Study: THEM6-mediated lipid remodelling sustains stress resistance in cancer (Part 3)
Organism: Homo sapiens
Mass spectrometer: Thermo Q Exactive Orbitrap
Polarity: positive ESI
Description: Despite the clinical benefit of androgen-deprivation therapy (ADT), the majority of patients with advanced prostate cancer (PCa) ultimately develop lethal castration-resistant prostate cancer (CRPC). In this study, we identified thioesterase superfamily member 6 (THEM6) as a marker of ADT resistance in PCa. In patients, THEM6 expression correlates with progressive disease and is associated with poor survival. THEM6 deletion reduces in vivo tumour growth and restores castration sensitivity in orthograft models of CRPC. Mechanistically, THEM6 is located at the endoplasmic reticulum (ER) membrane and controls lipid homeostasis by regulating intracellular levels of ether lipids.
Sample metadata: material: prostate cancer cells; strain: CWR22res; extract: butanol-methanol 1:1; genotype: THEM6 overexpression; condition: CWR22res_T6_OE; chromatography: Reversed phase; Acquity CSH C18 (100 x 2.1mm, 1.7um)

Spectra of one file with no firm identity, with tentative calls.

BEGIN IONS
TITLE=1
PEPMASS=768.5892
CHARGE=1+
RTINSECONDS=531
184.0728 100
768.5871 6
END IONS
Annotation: Likely formula C44H82NO7P ([M+H]+, ion C44H83NO7P+). Class: Glycerophospholipids. Estimated probability 0.82.
Peaks:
- 768.5871 = C44H83NO7P+ precursor
- 184.0728 = C5H15NO4P+

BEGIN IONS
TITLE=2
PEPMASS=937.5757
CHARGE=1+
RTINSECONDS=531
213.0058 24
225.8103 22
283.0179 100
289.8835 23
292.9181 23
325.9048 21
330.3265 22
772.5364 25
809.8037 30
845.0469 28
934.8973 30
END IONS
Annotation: Likely the lipid PI 40:4 (C49H87O13P, [M+Na]+). Some main peaks are unassigned, so the spectrum may be mixed.

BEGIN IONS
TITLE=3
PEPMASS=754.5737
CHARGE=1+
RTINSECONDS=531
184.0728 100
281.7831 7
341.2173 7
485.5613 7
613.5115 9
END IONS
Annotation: Tentative composition C43H81NO7P+. Class: Glycerophospholipids. Estimated probability 0.81.
Peaks:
- 184.0728 = C5H15NO4P+

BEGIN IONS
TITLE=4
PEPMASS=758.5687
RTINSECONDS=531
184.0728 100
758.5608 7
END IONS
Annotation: Likely formula C42H80NO8P ([M+H]+, ion C42H81NO8P+). A better scan would help confirm this. Estimated probability 0.93.
Peaks:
- 758.5608 = C42H81NO8P+ precursor
- 184.0728 = C5H15NO4P+

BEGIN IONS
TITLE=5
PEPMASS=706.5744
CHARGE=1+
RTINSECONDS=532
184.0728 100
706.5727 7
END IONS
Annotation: Likely formula C39H80NO7P ([M+H]+, ion C39H81NO7P+). Class: Glycerophospholipids. A better scan would help confirm this. Estimated probability 0.83.
Peaks:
- 706.5727 = C39H81NO7P+ precursor
- 184.0728 = C5H15NO4P+

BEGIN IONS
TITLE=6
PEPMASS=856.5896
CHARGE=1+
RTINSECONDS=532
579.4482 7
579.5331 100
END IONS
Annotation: Likely formula C43H83O13P ([M+NH4]+, ion C43H87NO13P+). Class: Glycerophospholipids. Estimated probability 0.88.
Peaks:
- 579.5331 = C37H71O4+

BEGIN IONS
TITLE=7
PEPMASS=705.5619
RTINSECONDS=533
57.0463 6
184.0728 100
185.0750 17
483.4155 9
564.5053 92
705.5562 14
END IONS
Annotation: Tentative composition C39H79NO7P+. The selected precursor is its M+1 isotope peak.

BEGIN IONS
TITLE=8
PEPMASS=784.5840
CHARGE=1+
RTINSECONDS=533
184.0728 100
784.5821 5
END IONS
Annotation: Likely formula C44H82NO8P ([M+H]+, ion C44H83NO8P+). Class: Glycerophospholipids. Estimated probability 0.92.
Peaks:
- 784.5821 = C44H83NO8P+ precursor
- 184.0728 = C5H15NO4P+
